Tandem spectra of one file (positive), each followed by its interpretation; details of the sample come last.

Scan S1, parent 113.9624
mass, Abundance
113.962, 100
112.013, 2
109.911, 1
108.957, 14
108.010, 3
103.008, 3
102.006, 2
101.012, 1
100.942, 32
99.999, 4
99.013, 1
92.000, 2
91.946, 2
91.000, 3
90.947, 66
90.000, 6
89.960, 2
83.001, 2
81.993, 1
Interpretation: Probably not a sample metabolite as such: iron adduct ion, FeC2H4NO+. A better scan would help confirm this. (p = 0.93). tR 14.7 min.

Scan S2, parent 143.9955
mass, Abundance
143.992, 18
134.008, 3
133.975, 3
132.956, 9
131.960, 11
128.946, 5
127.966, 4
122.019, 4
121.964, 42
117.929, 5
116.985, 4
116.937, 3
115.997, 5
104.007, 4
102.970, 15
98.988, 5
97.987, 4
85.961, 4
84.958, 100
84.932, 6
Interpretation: Reads as inorganic or metal-containing ion. (p = 0.80). tR 14.8 min.

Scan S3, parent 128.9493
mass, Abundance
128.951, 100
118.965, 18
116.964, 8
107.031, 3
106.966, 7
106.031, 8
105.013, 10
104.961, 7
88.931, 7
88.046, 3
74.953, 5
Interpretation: Ion formula probably C2H3Cl2O2+. A better scan would help confirm this. tR 14.8 min.

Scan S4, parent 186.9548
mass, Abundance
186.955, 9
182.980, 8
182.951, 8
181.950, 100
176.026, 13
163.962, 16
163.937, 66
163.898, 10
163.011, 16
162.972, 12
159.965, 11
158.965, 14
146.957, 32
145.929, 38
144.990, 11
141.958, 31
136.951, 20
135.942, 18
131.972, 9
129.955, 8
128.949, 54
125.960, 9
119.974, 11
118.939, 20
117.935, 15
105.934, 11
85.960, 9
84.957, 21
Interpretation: Reads as inorganic or metal-containing ion. (p = 0.80). tR 14.9 min.

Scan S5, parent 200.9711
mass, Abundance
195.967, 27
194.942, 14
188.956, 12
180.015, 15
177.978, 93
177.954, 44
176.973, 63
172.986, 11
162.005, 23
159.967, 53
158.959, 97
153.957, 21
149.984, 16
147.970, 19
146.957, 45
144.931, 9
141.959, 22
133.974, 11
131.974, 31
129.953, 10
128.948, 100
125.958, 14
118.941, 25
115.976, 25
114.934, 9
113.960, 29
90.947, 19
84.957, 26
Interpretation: Ion formula probably C9H3ClNaO2+. A better scan would help confirm this. Much of the strong signal is not assigned to this ion. tR 14.9 min.

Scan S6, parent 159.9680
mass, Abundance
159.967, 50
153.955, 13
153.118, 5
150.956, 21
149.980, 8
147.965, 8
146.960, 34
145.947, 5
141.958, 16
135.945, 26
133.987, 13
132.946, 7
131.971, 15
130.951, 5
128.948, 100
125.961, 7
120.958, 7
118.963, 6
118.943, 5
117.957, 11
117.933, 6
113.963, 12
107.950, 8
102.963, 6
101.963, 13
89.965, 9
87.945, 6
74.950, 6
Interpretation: Reads as inorganic or metal-containing ion. A better scan would help confirm this. (p = 0.78). tR 14.9 min.

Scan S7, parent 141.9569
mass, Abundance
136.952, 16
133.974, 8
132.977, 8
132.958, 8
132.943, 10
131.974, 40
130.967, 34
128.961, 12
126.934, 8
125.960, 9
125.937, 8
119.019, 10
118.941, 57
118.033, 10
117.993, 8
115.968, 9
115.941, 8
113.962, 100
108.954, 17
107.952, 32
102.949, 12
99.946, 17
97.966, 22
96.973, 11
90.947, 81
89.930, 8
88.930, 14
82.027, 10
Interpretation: Reads as inorganic or metal-containing ion. (p = 0.80). tR 14.9 min.

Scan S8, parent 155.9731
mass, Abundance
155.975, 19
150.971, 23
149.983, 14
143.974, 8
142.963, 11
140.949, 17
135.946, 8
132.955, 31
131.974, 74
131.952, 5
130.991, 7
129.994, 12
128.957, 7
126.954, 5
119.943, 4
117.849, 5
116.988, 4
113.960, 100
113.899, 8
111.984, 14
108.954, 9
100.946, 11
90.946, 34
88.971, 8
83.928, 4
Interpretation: Reads as inorganic or metal-containing ion. (p = 0.80). tR 14.9 min.

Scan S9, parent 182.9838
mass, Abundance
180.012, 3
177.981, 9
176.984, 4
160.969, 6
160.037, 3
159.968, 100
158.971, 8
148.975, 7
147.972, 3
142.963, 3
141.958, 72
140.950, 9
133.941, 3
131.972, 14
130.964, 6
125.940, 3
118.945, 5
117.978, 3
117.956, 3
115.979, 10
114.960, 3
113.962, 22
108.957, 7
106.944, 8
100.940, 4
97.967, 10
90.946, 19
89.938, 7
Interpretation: Reads as inorganic or metal-containing ion. (p = 0.80). tR 14.9 min.

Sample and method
Species: Citrus medica
Instrument: maXis 4G
Study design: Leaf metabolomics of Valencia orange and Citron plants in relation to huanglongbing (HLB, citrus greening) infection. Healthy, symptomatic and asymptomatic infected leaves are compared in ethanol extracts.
Strain: Citron
Extract: ethanol
Material: leaf
Data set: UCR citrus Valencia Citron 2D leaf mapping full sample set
